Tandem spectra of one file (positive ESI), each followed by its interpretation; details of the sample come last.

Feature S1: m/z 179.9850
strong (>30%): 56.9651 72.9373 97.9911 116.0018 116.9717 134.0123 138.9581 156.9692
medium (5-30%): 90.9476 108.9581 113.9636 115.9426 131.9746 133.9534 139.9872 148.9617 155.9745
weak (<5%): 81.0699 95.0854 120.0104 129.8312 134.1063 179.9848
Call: Reads as inorganic or metal-containing ion. (p = 0.80). Retention 403 s.

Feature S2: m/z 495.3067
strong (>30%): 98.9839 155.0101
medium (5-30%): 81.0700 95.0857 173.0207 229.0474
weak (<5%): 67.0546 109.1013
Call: C24H48O8P+; most likely C24H47O8P as [M+H]+. No structure assigned. Class: Glycerophospholipids. (p = 0.99). Retention 407 s.
Fragment ions: m/z 81.0700 C6H9+; m/z 95.0857 C7H11+; m/z 98.9839 H4O4P+; m/z 109.1013 C8H13+; m/z 155.0101 C3H8O5P+; m/z 173.0207 C3H10O6P+; m/z 229.0474 C6H14O7P+

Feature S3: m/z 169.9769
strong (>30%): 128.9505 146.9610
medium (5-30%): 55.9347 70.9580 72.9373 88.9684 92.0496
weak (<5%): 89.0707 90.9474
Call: Reads as inorganic or metal-containing ion. (p = 0.80). Retention 407 s.

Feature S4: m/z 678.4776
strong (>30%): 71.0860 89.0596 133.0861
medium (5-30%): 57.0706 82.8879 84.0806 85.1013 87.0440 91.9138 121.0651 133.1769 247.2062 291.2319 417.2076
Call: [M+NH4]+ of C35H64O11; a weak lead is CC(C)CCCCCCc1ccc(OCCOCCOCCOCCOCCOCCOCCOCCOCCOCCO)cc1 or something close to it. Class: Phenol ethers. (p = 0.52). Retention 408 s.
Fragment ions: m/z 57.0706 C4H9+; m/z 71.0860 C5H11+; m/z 85.1013 C6H13+; m/z 87.0440 C4H7O2+; m/z 89.0596 C4H9O2+; m/z 121.0651 C8H9O+; m/z 133.0861 C6H13O3+; m/z 247.2062 C17H27O+; m/z 291.2319 C19H31O2+
Possible structures for C35H64O11 [M+NH4]+ (probability): CCCCCCCCCc1ccc(OCCOCCOCCOCCOCCOCCOCCOCCOCCOCCO)cc1 0.29; CCCCCCC(C)(C)c1ccc(OCCOCCOCCOCCOCCOCCOCCOCCOCCOCCO)cc1 0.14; CC(C)C(C)CC(C)(C)c1ccc(OCCOCCOCCOCCOCCOCCOCCOCCOCCOCCO)cc1 0.06; CC(C)CCCCCCc1ccc(OCCOCCOCCOCCOCCOCCOCCOCCOCCOCCO)cc1 0.03; none of these 0.48

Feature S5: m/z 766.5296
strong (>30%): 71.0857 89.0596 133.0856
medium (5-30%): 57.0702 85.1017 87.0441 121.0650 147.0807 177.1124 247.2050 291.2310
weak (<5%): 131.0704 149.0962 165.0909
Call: [M+NH4]+ of C39H72O13; a weak lead is CCCCCCCCCc1ccc(OCCOCCOCCOCCOCCOCCOCCOCCOCCOCCOCCOCCO)cc1 or something close to it. Class: Phenol ethers. (p = 0.53). Retention 408 s.
Fragment ions: m/z 57.0702 C4H9+; m/z 71.0857 C5H11+; m/z 85.1017 C6H13+; m/z 87.0441 C4H7O2+; m/z 89.0596 C4H9O2+; m/z 121.0650 C8H9O+; m/z 131.0704 C6H11O3+; m/z 133.0856 C6H13O3+; m/z 147.0807 C10H11O+; m/z 177.1124 C8H17O4+; m/z 247.2050 C17H27O+; m/z 291.2310 C19H31O2+
Possible structures for C39H72O13 [M+NH4]+ (probability): CCCCCCCCCc1ccc(OCCOCCOCCOCCOCCOCCOCCOCCOCCOCCOCCOCCO)cc1 0.34; CCCCCCC(C)(C)c1ccc(OCCOCCOCCOCCOCCOCCOCCOCCOCCOCCOCCOCCO)cc1 0.10; CCC(C)CCC(CC)c1ccc(OCCOCCOCCOCCOCCOCCOCCOCCOCCOCCOCCOCCO)cc1 0.06; CCCCC(CCCC)c1ccc(OCCOCCOCCOCCOCCOCCOCCOCCOCCOCCOCCOCCO)cc1 0.03; none of these 0.47

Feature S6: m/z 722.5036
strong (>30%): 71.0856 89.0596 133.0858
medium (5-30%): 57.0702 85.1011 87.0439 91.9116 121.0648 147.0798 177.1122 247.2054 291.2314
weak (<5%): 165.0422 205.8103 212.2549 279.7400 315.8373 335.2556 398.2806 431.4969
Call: [M+NH4]+ of C37H68O12; a weak lead is CCCCCCCCCc1ccc(OCCOCCOCCOCCOCCOCCOCCOCCOCCOCCOCCO)cc1 or something close to it. Class: Phenol ethers. (p = 0.52). Retention 409 s.
Fragment ions: m/z 57.0702 C4H9+; m/z 71.0856 C5H11+; m/z 85.1011 C6H13+; m/z 87.0439 C4H7O2+; m/z 89.0596 C4H9O2+; m/z 121.0648 C8H9O+; m/z 133.0858 C6H13O3+; m/z 147.0798 C10H11O+; m/z 177.1122 C8H17O4+; m/z 247.2054 C17H27O+; m/z 291.2314 C19H31O2+
Possible structures for C37H68O12 [M+NH4]+ (probability): CCCCCCCCCc1ccc(OCCOCCOCCOCCOCCOCCOCCOCCOCCOCCOCCO)cc1 0.37; CCCCCCC(C)(C)c1ccc(OCCOCCOCCOCCOCCOCCOCCOCCOCCOCCOCCO)cc1 0.11; CCC(C)CCC(CC)c1ccc(OCCOCCOCCOCCOCCOCCOCCOCCOCCOCCOCCO)cc1 0.06; none of these 0.46

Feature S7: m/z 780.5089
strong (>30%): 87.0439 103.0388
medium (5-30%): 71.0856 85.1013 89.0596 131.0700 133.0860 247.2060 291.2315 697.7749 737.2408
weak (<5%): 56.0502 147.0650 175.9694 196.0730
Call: [M+NH4]+ of C39H70O14; a weak lead is CCCCCCCCCc1ccc(OCCOCCOCCOCCOCCOCCOCCOCCOCCOCCOCCOCC(=O)O)cc1 or something close to it. Class: Phenol ethers. (p = 0.53). Retention 409 s.
Fragment ions: m/z 71.0856 C5H11+; m/z 85.1013 C6H13+; m/z 87.0439 C4H7O2+; m/z 89.0596 C4H9O2+; m/z 103.0388 C4H7O3+; m/z 131.0700 C6H11O3+; m/z 133.0860 C6H13O3+; m/z 147.0650 C6H11O4+; m/z 247.2060 C17H27O+; m/z 291.2315 C19H31O2+
Possible structures for C39H70O14 [M+NH4]+ (probability): CCCCCCCCCc1ccc(OCCOCCOCCOCCOCCOCCOCCOCCOCCOCCOCCOCC(=O)O)cc1 0.43; CCC(C)CCC(CC)c1ccc(OCCOCCOCCOCCOCCOCCOCCOCCOCCOCCOCCOCC(=O)O)cc1 0.06; none of these 0.51

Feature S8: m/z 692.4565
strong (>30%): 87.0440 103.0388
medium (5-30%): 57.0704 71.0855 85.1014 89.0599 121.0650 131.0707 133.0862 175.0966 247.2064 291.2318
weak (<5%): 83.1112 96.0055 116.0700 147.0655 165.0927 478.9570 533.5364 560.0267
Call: [M+NH4]+ of C35H62O12; a weak lead is CCCCCCCCCc1ccc(OCCOCCOCCOCCOCCOCCOCCOCCOCCOCC(=O)O)cc1 or something close to it. (p = 0.53). Retention 409 s.
Fragment ions: m/z 57.0704 C4H9+; m/z 71.0855 C5H11+; m/z 85.1014 C6H13+; m/z 87.0440 C4H7O2+; m/z 89.0599 C4H9O2+; m/z 103.0388 C4H7O3+; m/z 121.0650 C8H9O+; m/z 131.0707 C6H11O3+; m/z 133.0862 C6H13O3+; m/z 147.0655 C6H11O4+; m/z 175.0966 C8H15O4+; m/z 247.2064 C17H27O+; m/z 291.2318 C19H31O2+
Possible structures for C35H62O12 [M+NH4]+ (probability): CCCCCCCCCc1ccc(OCCOCCOCCOCCOCCOCCOCCOCCOCCOCC(=O)O)cc1 0.42; CCC(C)CCC(CC)c1ccc(OCCOCCOCCOCCOCCOCCOCCOCCOCCOCC(=O)O)cc1 0.06; none of these 0.52

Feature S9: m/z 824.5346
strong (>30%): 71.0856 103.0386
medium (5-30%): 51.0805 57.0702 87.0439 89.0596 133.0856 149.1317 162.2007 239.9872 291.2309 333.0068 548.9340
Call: Tentatively CCCCCCCCCc1ccc(OCCOCCOCCOCCOCCOCCOCCOCCOCCOCCOCCOCCOCC(=O)O)cc1 (C41H74O15, [M+NH4]+). A better scan would help confirm this. (p = 0.58). Retention 410 s.
Fragment ions: m/z 57.0702 C4H9+; m/z 71.0856 C5H11+; m/z 87.0439 C4H7O2+; m/z 89.0596 C4H9O2+; m/z 103.0386 C4H7O3+; m/z 133.0856 C6H13O3+; m/z 149.1317 C11H17+; m/z 291.2309 C19H31O2+
Possible structures for C41H74O15 [M+NH4]+ (probability): CCCCCCCCCc1ccc(OCCOCCOCCOCCOCCOCCOCCOCCOCCOCCOCCOCCOCC(=O)O)cc1 0.58; CCC(C)CCC(CC)c1ccc(OCCOCCOCCOCCOCCOCCOCCOCCOCCOCCOCCOCCOCC(=O)O)cc1 0.05; CCCCCCCCc1ccc(OCCOCCOCCOCCOCCOCCOCCOCCOCCOCCOCCOCCOCC(=O)OC)cc1 0.03; none of these 0.34

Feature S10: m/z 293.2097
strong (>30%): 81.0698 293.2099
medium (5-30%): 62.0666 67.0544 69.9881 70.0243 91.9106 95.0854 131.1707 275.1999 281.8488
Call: Ion formula probably C18H29O3+. Possibly formed in the source. (p = 0.88). Retention 410 s.
Fragment ions: m/z 67.0544 C5H7+; m/z 81.0698 C6H9+; m/z 95.0854 C7H11+; m/z 275.1999 C18H27O2+ (loss of H2O); m/z 293.2099 C18H29O3+ precursor

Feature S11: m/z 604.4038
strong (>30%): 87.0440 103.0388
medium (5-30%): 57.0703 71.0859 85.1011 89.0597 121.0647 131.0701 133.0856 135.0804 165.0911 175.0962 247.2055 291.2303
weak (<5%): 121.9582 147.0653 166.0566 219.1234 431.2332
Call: Tentatively CCCCCCCCCc1ccc(OCCOCCOCCOCCOCCOCCOCCOCC(=O)O)cc1 (C31H54O10, [M+NH4]+). Class: Phenol ethers. (p = 0.50). Retention 411 s.
Fragment ions: m/z 57.0703 C4H9+; m/z 71.0859 C5H11+; m/z 85.1011 C6H13+; m/z 87.0440 C4H7O2+; m/z 89.0597 C4H9O2+; m/z 103.0388 C4H7O3+; m/z 121.0647 C8H9O+; m/z 131.0701 C6H11O3+; m/z 133.0856 C6H13O3+; m/z 135.0804 C9H11O+; m/z 147.0653 C6H11O4+; m/z 165.0911 C10H13O2+; m/z 175.0962 C8H15O4+; m/z 247.2055 C17H27O+; m/z 291.2303 C19H31O2+
Possible structures for C31H54O10 [M+NH4]+ (probability): CCCCCCCCCc1ccc(OCCOCCOCCOCCOCCOCCOCCOCC(=O)O)cc1 0.50; CCC(C)CCC(CC)c1ccc(OCCOCCOCCOCCOCCOCCOCCOCC(=O)O)cc1 0.07; none of these 0.43

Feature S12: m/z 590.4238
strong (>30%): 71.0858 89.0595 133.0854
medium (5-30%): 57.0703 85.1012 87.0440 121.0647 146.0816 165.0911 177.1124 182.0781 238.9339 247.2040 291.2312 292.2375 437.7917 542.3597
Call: [M+NH4]+ of C31H56O9; a weak lead is CCCCCCCCCc1ccc(OCCOCCOCCOCCOCCOCCOCCOCCO)cc1 or something close to it. Class: Phenol ethers. (p = 0.53). Retention 411 s.
Fragment ions: m/z 57.0703 C4H9+; m/z 71.0858 C5H11+; m/z 85.1012 C6H13+; m/z 87.0440 C4H7O2+; m/z 121.0647 C8H9O+; m/z 165.0911 C10H13O2+; m/z 291.2312 C19H31O2+
Possible structures for C31H56O9 [M+NH4]+ (probability): CCCCCCCCCc1ccc(OCCOCCOCCOCCOCCOCCOCCOCCO)cc1 0.42; CCCCCCC(C)(C)c1ccc(OCCOCCOCCOCCOCCOCCOCCOCCO)cc1 0.07; CCC(C)CCC(CC)c1ccc(OCCOCCOCCOCCOCCOCCOCCOCCO)cc1 0.03; none of these 0.48

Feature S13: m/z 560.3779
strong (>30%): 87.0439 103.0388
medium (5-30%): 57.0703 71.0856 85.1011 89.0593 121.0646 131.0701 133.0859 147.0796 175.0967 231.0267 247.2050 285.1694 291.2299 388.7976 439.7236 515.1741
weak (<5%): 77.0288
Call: [M+NH4]+ of C29H50O9; a weak lead is CCCCCCCCCc1ccc(OCCOCCOCCOCCOCCOCCOCC(=O)O)cc1 or something close to it. (p = 0.52). Retention 412 s.
Fragment ions: m/z 57.0703 C4H9+; m/z 71.0856 C5H11+; m/z 85.1011 C6H13+; m/z 87.0439 C4H7O2+; m/z 89.0593 C4H9O2+; m/z 103.0388 C4H7O3+; m/z 121.0646 C8H9O+; m/z 131.0701 C6H11O3+; m/z 133.0859 C6H13O3+; m/z 147.0796 C10H11O+; m/z 175.0967 C8H15O4+; m/z 247.2050 C17H27O+; m/z 285.1694 C15H25O5+
Possible structures for C29H50O9 [M+NH4]+ (probability): CCCCCCCCCc1ccc(OCCOCCOCCOCCOCCOCCOCC(=O)O)cc1 0.36; CCC(C)CCC(CC)c1ccc(OCCOCCOCCOCCOCCOCCOCC(=O)O)cc1 0.08; none of these 0.56

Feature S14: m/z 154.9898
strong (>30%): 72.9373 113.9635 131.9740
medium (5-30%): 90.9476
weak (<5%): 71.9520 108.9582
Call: Reads as inorganic or metal-containing ion. (p = 0.80). Retention 415 s.

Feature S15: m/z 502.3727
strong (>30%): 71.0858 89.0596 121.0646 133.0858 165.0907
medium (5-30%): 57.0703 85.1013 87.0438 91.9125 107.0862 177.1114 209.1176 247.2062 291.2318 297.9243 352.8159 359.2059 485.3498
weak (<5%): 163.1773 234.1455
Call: [M+NH4]+ of C27H48O7; a weak lead is CCCCCCCCCc1ccc(OCCOCCOCCOCCOCCOCCO)cc1 or something close to it. Class: Benzene and substituted derivatives. (p = 0.51). Retention 416 s.
Fragment ions: m/z 57.0703 C4H9+; m/z 71.0858 C5H11+; m/z 85.1013 C6H13+; m/z 87.0438 C4H7O2+; m/z 107.0862 C8H11+; m/z 121.0646 C8H9O+; m/z 165.0907 C10H13O2+; m/z 209.1176 C12H17O3+; m/z 247.2062 C17H27O+; m/z 359.2059 C18H31O7+
Possible structures for C27H48O7 [M+NH4]+ (probability): CCCCCCC(C)(C)c1ccc(OCCOCCOCCOCCOCCOCCO)cc1 0.21; CCCCCCCCCc1ccc(OCCOCCOCCOCCOCCOCCO)cc1 0.14; none of these 0.65

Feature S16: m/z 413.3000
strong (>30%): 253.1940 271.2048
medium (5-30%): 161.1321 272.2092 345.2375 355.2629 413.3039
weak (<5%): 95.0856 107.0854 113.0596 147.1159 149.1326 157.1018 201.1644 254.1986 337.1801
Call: Losses from the precursor: C5H8 to 345.2375. Ranked ion formulas (unconfirmed): C22H41N2O5+ (84% of fragment height). If right, neutral C22H40N2O5, [M+H]+. If C22H41N2O5+: assigned ions: 345.2375 C17H33N2O5+, 271.2048 C19H27O+, 253.1940 C19H25+, 201.1644 C15H21+, 161.1321 C12H17+, 157.1018 C12H13+. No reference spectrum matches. Retention 419 s.

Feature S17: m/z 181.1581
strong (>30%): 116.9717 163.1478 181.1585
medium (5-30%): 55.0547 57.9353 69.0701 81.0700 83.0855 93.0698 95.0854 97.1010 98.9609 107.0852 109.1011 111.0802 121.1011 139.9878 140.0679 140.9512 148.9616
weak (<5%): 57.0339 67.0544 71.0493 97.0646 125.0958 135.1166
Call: Ion formula C12H21O+; adduct and structure open. (p = 1.00). Retention 419 s.
Fragment ions: m/z 55.0547 C4H7+; m/z 69.0701 C5H9+; m/z 71.0493 C4H7O+; m/z 81.0700 C6H9+; m/z 83.0855 C6H11+ (loss of C6H10O); m/z 93.0698 C7H9+ (loss of C5H12O); m/z 95.0854 C7H11+ (loss of C5H10O); m/z 97.0646 C6H9O+ (loss of C6H12); m/z 97.1010 C7H13+ (loss of C5H8O); m/z 107.0852 C8H11+ (loss of C4H10O); m/z 109.1011 C8H13+ (loss of C4H8O); m/z 111.0802 C7H11O+ (loss of C5H10); m/z 121.1011 C9H13+ (loss of C3H8O); m/z 163.1478 C12H19+ (loss of H2O); m/z 181.1585 C12H21O+ precursor

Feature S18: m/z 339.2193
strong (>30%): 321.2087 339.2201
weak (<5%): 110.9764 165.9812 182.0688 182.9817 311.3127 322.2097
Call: Losses from the precursor: H2O to 321.2087. Ranked ion formulas (unconfirmed): C16H35O5S+ (43% of fragment height). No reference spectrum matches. Retention 419 s.

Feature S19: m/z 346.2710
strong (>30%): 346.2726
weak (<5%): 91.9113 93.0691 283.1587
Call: Ion formula probably C20H37NNaO2+. Retention 419 s.

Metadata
Source: Mus musculus
Acquired on: Q Exactive
Preparation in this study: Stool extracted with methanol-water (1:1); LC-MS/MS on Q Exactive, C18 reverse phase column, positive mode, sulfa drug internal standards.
This injection: treatment: MV; strain: C57BL/6N; material: stool; method: C18 reverse phase, positive mode, Q Exactive; time: surgery; latitude and longitude as deposited: 42.06 N, 87.67 W; extract: methanol-water (1:1); sleep: ad libitum
Data set: ONR Primary - Stool
